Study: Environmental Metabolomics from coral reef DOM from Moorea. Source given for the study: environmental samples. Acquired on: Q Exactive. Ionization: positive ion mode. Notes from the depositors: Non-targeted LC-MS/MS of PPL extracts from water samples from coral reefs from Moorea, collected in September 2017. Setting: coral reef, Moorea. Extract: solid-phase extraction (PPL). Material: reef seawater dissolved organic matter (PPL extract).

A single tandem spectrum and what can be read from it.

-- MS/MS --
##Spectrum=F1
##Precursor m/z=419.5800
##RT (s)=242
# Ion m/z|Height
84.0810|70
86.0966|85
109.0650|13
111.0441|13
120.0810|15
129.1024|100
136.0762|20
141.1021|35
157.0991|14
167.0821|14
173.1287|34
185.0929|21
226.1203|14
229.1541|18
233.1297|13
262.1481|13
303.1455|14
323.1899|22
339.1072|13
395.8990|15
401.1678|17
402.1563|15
Small ions: 173.1287 C8H17N2O2+, 167.0821 C8H11N2O2+, 141.1021 C7H13N2O+, 136.0762 C8H10NO+, 129.1024 C6H13N2O+, 120.0810 C8H10N+, 111.0441 C6H7O2+, 109.0650 C7H9O+, 86.0966 C5H12N+, 84.0810 C5H10N+. Possible markers: 136.0762 (tyrosine immonium), 120.0810 (phenylalanine immonium), 86.0966 (leucine or isoleucine immonium).
